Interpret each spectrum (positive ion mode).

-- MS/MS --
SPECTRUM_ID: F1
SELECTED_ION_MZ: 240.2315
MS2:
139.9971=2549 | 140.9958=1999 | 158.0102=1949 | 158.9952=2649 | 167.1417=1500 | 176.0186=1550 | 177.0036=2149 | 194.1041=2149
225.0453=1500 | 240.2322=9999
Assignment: No confident match or formula. Retention 6.8 min.

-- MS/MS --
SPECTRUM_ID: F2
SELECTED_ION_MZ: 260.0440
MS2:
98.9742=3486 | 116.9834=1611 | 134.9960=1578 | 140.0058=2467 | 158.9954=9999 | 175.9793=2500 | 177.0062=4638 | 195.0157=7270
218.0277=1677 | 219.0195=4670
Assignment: No annotation. Retention 2.0 min.

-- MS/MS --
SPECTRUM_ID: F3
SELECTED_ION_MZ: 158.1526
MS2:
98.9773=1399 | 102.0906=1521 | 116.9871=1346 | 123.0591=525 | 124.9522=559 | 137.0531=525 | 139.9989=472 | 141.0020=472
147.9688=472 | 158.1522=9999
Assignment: Precursor loses C4H8 to 102.0906. Retention 6.3 min.

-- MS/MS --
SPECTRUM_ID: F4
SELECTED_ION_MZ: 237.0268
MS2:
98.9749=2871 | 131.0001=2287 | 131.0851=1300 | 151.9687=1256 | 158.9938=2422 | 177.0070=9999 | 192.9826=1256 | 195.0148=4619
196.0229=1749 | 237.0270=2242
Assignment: Precursor loses C2H2O to 195.0148. Retention 1.0 min.

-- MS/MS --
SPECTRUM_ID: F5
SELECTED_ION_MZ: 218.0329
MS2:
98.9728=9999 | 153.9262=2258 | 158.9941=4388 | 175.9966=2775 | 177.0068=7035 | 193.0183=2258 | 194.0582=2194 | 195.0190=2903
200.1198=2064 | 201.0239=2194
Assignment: Not annotated. Retention 3.6 min.

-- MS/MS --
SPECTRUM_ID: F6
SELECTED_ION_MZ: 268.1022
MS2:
85.0997=462 | 110.0317=385 | 136.0594=9999 C4H10NO4+ | 137.0437=3620 | 138.0448=385 | 189.0040=431 | 206.9922=893 | 220.9775=647
226.0042=493 | 268.1024=6689 C10H14N5O4+ precursor
Assignment: [M+H]+ of C10H13N5O4, probably Adenosine, Nc1ncnc2c1ncn2C1OC(CO)C(O)C1O. This scan alone may not settle the call. Retention 1.1 min.
Candidates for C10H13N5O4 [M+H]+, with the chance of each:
- Adenosine, Nc1ncnc2c1ncn2C1OC(CO)C(O)C1O 0.76
- something else 0.24

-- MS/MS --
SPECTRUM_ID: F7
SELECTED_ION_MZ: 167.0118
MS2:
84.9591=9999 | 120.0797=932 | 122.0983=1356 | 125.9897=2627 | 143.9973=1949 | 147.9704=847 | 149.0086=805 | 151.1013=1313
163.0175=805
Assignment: Reads as inorganic or metal-containing ion. Retention 7.7 min.

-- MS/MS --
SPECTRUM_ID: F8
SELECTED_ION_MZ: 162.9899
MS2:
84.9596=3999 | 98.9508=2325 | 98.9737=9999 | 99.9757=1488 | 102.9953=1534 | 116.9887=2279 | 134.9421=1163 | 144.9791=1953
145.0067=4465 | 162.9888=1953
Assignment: Reads as inorganic or metal-containing ion. Retention 1.2 min.

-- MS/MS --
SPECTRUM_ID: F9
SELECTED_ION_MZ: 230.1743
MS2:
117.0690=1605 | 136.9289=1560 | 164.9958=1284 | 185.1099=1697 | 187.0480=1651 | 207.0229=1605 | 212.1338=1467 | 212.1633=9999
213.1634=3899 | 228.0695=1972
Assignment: The ion is C12H24NO3+. Some main peaks are unassigned, so the spectrum may be mixed. Retention 5.5 min.

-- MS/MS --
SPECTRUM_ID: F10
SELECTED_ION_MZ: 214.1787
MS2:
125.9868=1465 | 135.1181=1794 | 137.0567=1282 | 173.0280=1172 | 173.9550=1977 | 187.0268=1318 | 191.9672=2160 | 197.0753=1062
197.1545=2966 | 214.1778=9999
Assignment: Best ion formula, uncertain: C12H24NO2+. Retention 5.9 min.

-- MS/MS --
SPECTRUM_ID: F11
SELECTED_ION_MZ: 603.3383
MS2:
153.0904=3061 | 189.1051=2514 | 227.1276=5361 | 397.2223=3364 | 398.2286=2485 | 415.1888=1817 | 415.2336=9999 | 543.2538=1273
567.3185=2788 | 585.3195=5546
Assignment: Best ion formula, uncertain: C30H51O12+. Retention 7.6 min.

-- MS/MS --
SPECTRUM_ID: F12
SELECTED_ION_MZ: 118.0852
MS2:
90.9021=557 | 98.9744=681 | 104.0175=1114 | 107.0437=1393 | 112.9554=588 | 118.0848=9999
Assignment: Best ion formula, uncertain: C5H12NO2+. This scan alone may not settle the call. Retention 4.3 min.

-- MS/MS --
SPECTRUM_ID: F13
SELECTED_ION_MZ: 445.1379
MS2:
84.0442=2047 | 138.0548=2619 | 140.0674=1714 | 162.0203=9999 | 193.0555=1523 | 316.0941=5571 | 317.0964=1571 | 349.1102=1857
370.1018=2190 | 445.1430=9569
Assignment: Precursor loses C5H7NO3 to 316.0941. Retention 3.5 min.

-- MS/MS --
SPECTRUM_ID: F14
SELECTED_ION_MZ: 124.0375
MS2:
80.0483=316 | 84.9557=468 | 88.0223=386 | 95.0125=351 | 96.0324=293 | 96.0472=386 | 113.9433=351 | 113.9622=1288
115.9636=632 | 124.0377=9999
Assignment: Precursor loses CO2 to 80.0483. Retention 4.0 min.

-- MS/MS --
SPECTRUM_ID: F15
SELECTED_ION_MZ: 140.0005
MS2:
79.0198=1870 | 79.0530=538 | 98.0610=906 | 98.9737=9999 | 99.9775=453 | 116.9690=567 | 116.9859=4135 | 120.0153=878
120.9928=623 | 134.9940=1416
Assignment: Reads as inorganic or metal-containing ion. Retention 5.6 min.

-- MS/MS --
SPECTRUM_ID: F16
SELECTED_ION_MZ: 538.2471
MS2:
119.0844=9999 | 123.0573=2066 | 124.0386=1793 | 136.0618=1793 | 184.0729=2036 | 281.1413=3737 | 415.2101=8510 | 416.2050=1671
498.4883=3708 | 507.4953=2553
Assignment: Unknown. Retention 7.5 min.

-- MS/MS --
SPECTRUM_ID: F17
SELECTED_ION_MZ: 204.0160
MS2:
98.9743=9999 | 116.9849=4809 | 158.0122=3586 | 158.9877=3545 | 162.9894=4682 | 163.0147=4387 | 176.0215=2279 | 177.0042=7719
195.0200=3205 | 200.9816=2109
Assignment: Precursor loses HCN to 177.0042, CO to 176.0215. Retention 1.7 min.

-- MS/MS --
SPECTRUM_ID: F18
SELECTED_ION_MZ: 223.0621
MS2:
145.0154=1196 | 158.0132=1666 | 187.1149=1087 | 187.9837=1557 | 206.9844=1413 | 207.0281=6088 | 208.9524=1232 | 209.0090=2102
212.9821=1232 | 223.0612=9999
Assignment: Precursor loses C6H6 to 145.0154. Retention 6.4 min.

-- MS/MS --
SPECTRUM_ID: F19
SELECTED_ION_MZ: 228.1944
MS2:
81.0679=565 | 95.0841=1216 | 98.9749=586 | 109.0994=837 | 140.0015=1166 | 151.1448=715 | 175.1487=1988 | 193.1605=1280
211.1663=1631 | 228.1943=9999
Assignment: The ion is C13H26NO2+. This scan alone may not settle the call. Retention 6.4 min.

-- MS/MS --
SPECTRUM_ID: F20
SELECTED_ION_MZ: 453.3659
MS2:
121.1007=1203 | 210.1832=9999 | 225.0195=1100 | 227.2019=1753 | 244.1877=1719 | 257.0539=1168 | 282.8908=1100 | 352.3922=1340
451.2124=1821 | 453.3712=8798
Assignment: Tentative formulas, best first: C26H49N2O4+ 0.16. Retention 7.4 min.

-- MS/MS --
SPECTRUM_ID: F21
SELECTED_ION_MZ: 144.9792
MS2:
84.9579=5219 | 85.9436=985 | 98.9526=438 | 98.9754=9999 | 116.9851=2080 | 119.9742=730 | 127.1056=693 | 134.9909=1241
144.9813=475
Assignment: Reads as inorganic or metal-containing ion. Retention 0.9 min.

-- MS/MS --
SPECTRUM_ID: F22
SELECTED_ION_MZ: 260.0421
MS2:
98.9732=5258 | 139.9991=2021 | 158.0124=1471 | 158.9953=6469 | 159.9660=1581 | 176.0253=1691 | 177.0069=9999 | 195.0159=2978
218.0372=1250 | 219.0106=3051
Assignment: Likely calcium adduct ion: CaC8H14NO6+. Retention 3.0 min.

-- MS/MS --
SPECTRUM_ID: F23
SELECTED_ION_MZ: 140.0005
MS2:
81.0314=857 | 98.9750=9999 H3O4S+ loss of C2H3N | 116.9846=1929 | 121.0402=964 | 121.9894=928 C2H4NO3S+ loss of H2O | 126.0320=928 | 126.9675=928 | 134.0132=928
134.9947=857 | 140.0006=750 C2H6NO4S+ precursor
Assignment: Best ion formula, uncertain: C2H6NO4S+. This spectrum alone may not be enough to confirm it. Retention 6.1 min.

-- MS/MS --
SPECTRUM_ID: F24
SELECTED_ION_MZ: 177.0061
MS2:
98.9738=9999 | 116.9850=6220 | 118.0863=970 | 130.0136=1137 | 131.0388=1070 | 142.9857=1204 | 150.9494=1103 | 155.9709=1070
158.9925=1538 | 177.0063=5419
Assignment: Reads as inorganic or metal-containing ion. This scan alone may not settle the call. Retention 0.6 min.

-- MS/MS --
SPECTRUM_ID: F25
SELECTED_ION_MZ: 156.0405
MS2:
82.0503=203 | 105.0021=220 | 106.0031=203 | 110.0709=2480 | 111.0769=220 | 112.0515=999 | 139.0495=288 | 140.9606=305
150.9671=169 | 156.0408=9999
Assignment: Precursor loses CO2 to 112.0515. Retention 0.3 min.

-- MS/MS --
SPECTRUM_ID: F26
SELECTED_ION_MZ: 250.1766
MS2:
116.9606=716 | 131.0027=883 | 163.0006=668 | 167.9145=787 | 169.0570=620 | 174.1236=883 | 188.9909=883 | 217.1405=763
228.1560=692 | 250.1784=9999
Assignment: Best ion formula, uncertain: C13H25NNaO2+. Another ion of the same compound would help confirm this. Retention 6.4 min.

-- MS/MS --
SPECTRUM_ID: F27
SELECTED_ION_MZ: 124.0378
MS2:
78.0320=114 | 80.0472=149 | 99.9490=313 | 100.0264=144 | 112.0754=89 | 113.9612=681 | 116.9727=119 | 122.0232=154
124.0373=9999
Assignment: Precursor loses CO2 to 80.0472, CH2O2 to 78.0320. Retention 6.9 min.

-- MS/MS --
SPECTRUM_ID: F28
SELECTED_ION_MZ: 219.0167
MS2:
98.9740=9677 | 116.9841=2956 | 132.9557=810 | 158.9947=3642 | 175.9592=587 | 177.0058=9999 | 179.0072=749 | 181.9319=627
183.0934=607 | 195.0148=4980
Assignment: Reads as metal adduct ion. Retention 1.5 min.

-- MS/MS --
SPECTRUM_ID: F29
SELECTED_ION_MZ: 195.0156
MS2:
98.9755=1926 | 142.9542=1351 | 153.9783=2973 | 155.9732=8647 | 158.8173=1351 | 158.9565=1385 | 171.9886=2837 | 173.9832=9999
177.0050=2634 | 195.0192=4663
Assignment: Reads as inorganic or metal-containing ion. Retention 0.7 min.

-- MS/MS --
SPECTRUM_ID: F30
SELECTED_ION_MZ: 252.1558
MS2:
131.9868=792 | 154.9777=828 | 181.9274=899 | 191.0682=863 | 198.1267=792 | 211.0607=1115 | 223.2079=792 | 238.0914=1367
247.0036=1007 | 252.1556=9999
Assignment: The ion is C12H23NNaO3+. Another ion of the same compound would help confirm this. Retention 5.5 min.

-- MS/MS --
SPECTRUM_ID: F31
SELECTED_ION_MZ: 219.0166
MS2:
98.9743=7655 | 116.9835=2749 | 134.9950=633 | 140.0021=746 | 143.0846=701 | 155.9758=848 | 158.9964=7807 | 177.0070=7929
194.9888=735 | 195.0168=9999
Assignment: Reads as metal adduct ion. Retention 2.2 min.

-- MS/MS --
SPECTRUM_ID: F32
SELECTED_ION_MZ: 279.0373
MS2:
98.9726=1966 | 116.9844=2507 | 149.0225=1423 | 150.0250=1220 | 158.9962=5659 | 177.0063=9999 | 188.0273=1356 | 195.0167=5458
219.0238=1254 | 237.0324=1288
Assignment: Precursor loses C6H10O5 to 116.9844, C6H12O6 to 98.9726. Retention 1.8 min.

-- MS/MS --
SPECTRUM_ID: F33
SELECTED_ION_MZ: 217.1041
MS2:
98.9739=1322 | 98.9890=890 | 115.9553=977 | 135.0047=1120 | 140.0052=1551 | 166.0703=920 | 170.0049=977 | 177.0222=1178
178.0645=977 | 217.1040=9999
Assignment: Unassigned. Retention 6.0 min.

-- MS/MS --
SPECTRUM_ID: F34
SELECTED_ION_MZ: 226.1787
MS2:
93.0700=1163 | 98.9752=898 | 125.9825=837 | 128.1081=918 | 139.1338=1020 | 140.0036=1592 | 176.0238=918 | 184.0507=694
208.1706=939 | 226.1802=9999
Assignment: Best ion formula, uncertain: C13H24NO2+. Another ion of the same compound would help confirm this. Retention 6.0 min.

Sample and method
Species: Mus musculus
Instrument: Bruker impact HD (Q-TOF)
Sample metadata: time: embryonic day 15.5
Dataset: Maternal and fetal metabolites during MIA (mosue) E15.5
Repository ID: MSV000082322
